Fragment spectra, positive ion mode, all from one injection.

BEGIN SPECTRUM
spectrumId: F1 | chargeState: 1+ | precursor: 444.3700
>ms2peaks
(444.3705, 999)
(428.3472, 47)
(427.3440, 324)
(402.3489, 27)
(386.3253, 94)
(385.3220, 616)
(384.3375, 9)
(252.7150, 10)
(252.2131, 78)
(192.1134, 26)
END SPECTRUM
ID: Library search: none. Formula: undetermined. Precursor loses NH3 to 427.3440. Observed at 330 s.

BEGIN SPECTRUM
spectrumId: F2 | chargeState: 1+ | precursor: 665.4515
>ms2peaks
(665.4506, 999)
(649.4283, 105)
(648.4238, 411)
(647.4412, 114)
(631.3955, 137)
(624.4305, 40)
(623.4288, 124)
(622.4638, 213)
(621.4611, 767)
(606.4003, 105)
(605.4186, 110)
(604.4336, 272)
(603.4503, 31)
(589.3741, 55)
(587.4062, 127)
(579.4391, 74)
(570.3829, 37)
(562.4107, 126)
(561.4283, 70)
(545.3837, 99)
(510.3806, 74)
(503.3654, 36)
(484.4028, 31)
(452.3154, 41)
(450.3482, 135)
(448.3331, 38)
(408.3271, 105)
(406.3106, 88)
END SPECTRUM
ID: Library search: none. Candidate ion formulas, none certain: C38H62N2NaO6+ (85% of fragment height). Precursor loses NH3 to 648.4238, H2O to 647.4412, CO2 to 621.4611, C6H6 to 587.4062. Observed at 308 s.

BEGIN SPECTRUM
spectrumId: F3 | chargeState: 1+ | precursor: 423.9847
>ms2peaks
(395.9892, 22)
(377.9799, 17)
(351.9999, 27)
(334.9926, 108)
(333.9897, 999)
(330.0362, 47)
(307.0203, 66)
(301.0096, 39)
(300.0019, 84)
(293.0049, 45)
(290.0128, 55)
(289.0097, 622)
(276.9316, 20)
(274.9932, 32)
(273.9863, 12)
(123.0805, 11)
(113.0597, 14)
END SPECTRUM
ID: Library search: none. Candidate ion formulas, none certain: C17H15BrNO5S+ (95% of fragment height). Observed at 310 s.

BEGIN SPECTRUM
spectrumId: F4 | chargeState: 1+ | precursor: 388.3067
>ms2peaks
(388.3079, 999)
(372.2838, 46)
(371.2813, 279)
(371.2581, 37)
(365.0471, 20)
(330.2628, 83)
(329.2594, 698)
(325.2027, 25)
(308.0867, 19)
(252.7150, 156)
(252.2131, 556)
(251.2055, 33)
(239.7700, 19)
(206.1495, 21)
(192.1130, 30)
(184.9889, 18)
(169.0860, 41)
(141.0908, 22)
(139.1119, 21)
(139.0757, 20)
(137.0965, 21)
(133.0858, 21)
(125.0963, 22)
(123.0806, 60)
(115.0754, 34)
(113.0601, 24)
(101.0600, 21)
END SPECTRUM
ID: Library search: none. Formula: undetermined. Precursor loses NH3 to 371.2813. By mass alone: 123.0806 C8H11O+. Observed at 332 s.

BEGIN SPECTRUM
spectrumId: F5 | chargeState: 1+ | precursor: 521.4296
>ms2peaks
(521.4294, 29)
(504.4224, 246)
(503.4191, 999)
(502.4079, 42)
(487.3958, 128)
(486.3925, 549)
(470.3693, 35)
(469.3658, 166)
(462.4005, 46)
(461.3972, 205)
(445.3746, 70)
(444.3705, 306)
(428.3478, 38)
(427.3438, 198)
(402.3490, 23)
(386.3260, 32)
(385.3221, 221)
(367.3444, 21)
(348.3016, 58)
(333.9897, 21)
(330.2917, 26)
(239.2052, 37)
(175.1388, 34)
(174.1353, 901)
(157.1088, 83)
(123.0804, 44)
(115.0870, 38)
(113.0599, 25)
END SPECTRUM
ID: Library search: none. Formula: undetermined. Precursor loses H2O to 503.4191, H2O + NH3 to 486.3925. By mass alone: 174.1353 C6H16N5O+, 157.1088 C6H13N4O+. Observed at 314 s.

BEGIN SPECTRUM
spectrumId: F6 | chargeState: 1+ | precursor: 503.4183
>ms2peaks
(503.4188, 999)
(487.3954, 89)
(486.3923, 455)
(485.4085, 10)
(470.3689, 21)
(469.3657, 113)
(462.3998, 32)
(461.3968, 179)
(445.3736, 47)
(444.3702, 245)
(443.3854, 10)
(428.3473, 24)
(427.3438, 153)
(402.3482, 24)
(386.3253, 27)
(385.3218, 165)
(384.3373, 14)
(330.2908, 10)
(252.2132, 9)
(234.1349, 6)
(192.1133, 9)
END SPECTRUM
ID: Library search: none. Candidate ion formulas, none certain: C26H55N4O5+ (76% of fragment height). Assuming C26H55N4O5+: peaks explained: 486.3923 C26H52N3O5+, 461.3968 C25H53N2O5+, 444.3702 C25H50NO5+, 402.3482 C25H44N3O+, 385.3218 C25H41N2O+. Precursor loses NH3 to 486.3923. Observed at 333 s.

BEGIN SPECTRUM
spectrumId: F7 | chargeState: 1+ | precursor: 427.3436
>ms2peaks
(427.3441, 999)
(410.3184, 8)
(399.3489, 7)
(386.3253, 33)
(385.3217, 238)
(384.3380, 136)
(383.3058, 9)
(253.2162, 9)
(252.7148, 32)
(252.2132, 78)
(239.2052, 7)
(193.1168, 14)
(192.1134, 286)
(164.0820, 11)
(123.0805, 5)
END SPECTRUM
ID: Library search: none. Candidate ion formulas, none certain: C26H43N4O+ (66% of fragment height). The first would be C26H42N4O as [M+H]+. Assuming C26H43N4O+: peaks explained: 385.3217 C25H41N2O+, 384.3380 C25H42N3+, 192.1134 C10H14N3O+. Precursor loses HNCO to 384.3380. Observed at 328 s.

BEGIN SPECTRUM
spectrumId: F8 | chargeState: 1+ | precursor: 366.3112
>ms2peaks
(366.3123, 999) = C21H40N3O2+ precursor
(349.2986, 22)
(307.2828, 18)
(306.2798, 132) = C20H36NO+ (CH4N2O lost)
(288.2690, 7) = C20H34N+ (CH6N2O2 lost)
(123.0809, 5)
(113.9640, 8)
END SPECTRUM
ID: Ion C21H40N3O2+, likely [M+H]+ of C21H39N3O2; structure open. Estimated probability 0.86. Observed at 313 s.
Ranked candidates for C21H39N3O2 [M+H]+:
- C=C(CCC(C)C)C1CCC(C)(O)C2CCC(O)(CCNC(=N)N)C2C1 (in silico) 0.08
- 2-[2-(carbamoylamino)ethenyl]octadec-9-enamide, CCCCCCCCC=CCCCCCCC(C=CNC(N)=O)C(N)=O 0.03
- something else 0.89

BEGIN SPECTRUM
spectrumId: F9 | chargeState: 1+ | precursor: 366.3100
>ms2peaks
(366.3123, 999) = C21H40N3O2+ precursor
(350.3005, 15)
(349.2971, 87)
(348.3014, 6) = C21H38N3O+ (H2O lost)
(307.2835, 21)
(306.2797, 144) = C20H36NO+ (CH4N2O lost)
(289.2536, 6) = C20H33O+ (CH7N3O lost)
(288.2699, 7) = C20H34N+ (CH6N2O2 lost)
(237.1098, 12)
(123.0805, 13) = C8H11O+
(123.0417, 7)
(115.0754, 6) = C6H11O2+
(113.0599, 5)
(101.0600, 7) = C5H9O2+
END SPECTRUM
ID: Ion C21H40N3O2+, likely [M+H]+ of C21H39N3O2; structure open. This scan alone may not settle the call. Estimated probability 0.71. Observed at 307 s.

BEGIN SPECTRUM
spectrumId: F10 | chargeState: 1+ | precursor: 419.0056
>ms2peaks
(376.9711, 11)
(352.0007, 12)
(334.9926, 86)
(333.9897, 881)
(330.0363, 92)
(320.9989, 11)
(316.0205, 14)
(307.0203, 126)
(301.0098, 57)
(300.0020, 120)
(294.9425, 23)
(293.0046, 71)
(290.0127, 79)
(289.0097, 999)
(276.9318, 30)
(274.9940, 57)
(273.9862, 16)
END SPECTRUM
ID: Probably not a sample metabolite as such: iron adduct ion, FeC17H15O9+. Estimated probability 0.53. Observed at 308 s.

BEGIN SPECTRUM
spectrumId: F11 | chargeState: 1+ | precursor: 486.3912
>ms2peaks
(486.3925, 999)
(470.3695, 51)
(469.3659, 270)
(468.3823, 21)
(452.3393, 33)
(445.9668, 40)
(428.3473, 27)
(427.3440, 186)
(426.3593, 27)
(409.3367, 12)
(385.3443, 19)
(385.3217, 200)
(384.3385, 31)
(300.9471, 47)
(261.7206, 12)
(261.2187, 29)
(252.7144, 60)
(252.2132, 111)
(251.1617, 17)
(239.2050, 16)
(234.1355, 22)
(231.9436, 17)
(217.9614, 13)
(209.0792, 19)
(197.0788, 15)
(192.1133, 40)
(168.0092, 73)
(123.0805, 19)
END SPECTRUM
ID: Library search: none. Formula: undetermined. Precursor loses NH3 to 469.3659. By mass alone: 123.0805 C8H11O+. Observed at 323 s.

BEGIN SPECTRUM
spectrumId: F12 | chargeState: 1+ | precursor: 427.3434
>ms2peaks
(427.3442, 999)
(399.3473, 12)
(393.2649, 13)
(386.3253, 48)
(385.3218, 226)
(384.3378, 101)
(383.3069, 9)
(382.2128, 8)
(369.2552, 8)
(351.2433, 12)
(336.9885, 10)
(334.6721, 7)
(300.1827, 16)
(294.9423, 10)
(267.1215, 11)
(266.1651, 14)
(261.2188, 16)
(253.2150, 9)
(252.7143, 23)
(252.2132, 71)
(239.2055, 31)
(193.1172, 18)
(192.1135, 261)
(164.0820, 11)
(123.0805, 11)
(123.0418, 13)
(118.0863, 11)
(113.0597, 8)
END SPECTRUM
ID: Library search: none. Candidate ion formulas, none certain: C26H43N4O+ (45% of fragment height). The first would be C26H42N4O as [M+H]+. Assuming C26H43N4O+: main product ions: 399.3473 C25H43N4+, 385.3218 C25H41N2O+, 384.3378 C25H42N3+, 192.1135 C10H14N3O+, 164.0820 C8H10N3O+, 123.0805 C8H11O+. Precursor loses HNCO to 384.3378. Observed at 323 s.

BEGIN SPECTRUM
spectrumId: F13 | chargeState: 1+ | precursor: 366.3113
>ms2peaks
(366.3123, 999) = C21H40N3O2+ precursor
(348.3020, 7) = C21H38N3O+ (H2O lost)
(326.0707, 8)
(325.0682, 38)
(307.2833, 22)
(306.2798, 152) = C20H36NO+ (CH4N2O lost)
(288.2692, 7) = C20H34N+ (CH6N2O2 lost)
(252.7154, 14)
(252.2133, 40)
(237.1096, 7)
(199.1332, 7)
(190.0327, 6)
(172.0433, 9)
(171.1018, 5)
(128.0529, 15)
(123.0806, 6) = C8H11O+
(123.0417, 5)
(101.0600, 5)
END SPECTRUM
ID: Tentative composition C21H40N3O2+. Estimated probability 0.51. Observed at 323 s.

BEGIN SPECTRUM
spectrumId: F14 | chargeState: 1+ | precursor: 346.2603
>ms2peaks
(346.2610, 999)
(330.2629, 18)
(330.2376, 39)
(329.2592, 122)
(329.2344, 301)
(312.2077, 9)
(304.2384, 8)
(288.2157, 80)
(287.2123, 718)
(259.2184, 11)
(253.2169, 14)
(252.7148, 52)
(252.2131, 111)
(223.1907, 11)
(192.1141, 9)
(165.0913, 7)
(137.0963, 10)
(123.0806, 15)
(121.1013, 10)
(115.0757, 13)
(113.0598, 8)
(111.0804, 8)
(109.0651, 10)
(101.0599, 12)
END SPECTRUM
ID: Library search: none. Formula: undetermined. Precursor loses NH3 to 329.2344. Observed at 326 s.

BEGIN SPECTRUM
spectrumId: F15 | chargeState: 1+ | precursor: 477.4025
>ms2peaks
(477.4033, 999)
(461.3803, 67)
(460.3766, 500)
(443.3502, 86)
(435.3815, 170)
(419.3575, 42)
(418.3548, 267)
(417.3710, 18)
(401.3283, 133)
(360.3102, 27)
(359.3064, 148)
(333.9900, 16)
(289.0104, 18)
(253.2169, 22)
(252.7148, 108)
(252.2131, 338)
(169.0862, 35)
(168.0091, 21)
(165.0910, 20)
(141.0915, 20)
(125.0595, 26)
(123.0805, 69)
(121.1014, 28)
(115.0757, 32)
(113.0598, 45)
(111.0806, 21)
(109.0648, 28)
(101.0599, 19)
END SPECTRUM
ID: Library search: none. Formula: undetermined. Precursor loses NH3 to 460.3766. By mass alone: 125.0595 C7H9O2+, 123.0805 C8H11O+, 121.1014 C9H13+, 115.0757 C6H11O2+, 113.0598 C6H9O2+, 109.0648 C7H9O+. Observed at 333 s.

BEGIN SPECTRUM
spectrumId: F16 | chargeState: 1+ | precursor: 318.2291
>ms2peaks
(318.2293, 999) = C16H32NO5+ precursor
(301.2273, 130)
(301.2027, 251)
(277.1413, 71)
(277.1045, 115)
(276.9307, 85)
(259.1810, 565)
(251.2054, 487)
(239.1649, 62) = C14H23O3+ (C2H9NO2 lost)
(231.1859, 213)
(181.1225, 57)
(179.1069, 134)
(169.0859, 124) = C9H13O3+ (C7H19NO2 lost)
(167.1070, 67) = C10H15O2+ (C6H17NO3 lost)
(157.0863, 100) = C8H13O3+ (C8H19NO2 lost)
(155.1063, 58) = C9H15O2+ (C7H17NO3 lost)
(153.0911, 75) = C9H13O2+ (C7H19NO3 lost)
(141.0910, 182) = C8H13O2+ (C8H19NO3 lost)
(137.0964, 213) = C9H13O+ (C7H19NO4 lost)
(123.0807, 264) = C8H11O+ (C8H21NO4 lost)
(121.1012, 75) = C9H13+ (C7H19NO5 lost)
(119.0858, 58) = C9H11+ (C7H21NO5 lost)
(115.0755, 116) = C6H11O2+
(113.0599, 258) = C6H9O2+
(111.0804, 165) = C7H11O+
(109.1011, 107) = C8H13+
(109.0648, 139) = C7H9O+
(101.0600, 270) = C5H9O2+
END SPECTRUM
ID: Tentative composition C16H32NO5+. This scan alone may not settle the call. Estimated probability 0.51. Observed at 332 s.

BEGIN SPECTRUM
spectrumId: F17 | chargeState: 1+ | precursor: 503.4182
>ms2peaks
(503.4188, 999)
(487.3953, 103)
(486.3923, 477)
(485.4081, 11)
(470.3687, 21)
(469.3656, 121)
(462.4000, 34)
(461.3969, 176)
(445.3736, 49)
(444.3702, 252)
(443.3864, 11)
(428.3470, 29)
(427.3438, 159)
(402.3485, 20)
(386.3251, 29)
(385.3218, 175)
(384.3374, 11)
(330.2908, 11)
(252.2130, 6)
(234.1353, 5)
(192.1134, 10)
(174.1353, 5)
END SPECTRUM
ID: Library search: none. Candidate ion formulas, none certain: C26H55N4O5+ (76% of fragment height). Assuming C26H55N4O5+: main product ions: 486.3923 C26H52N3O5+, 461.3969 C25H53N2O5+, 444.3702 C25H50NO5+, 402.3485 C25H44N3O+, 385.3218 C25H41N2O+. Precursor loses NH3 to 486.3923. Observed at 328 s.

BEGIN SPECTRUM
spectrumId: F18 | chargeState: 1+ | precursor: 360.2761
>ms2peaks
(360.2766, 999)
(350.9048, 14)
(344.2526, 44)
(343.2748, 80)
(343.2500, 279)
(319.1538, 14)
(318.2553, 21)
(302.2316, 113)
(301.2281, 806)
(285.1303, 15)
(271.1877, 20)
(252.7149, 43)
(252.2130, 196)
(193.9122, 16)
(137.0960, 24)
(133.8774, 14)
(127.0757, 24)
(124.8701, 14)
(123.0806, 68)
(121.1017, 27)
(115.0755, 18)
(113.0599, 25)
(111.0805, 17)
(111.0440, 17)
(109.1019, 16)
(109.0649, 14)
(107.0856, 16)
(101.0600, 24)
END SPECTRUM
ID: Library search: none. Formula: undetermined. Precursor loses NH3 to 343.2500. By mass alone: 123.0806 C8H11O+. Observed at 330 s.

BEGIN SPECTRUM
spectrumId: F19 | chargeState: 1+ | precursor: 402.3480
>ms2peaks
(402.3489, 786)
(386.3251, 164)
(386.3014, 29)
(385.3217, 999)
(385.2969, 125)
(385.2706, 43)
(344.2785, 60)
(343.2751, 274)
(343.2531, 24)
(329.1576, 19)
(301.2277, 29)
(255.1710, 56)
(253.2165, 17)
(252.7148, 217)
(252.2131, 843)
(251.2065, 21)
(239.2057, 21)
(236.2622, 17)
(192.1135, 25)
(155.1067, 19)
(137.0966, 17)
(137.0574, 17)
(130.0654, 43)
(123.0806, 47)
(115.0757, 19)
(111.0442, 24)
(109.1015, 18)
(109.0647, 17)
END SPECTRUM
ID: Tentative composition C25H44N3O+. Observed at 331 s.

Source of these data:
Organism: Pseudomonas sp. GV062
Acquired on: Q Exactive
Strain: Pseudomonas sp. GV062
Medium: R2A
Method: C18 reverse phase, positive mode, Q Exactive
Extract: methanol-water (1:1)
Material: culture supernatant
Project: Populus trees 153 microbial isolates
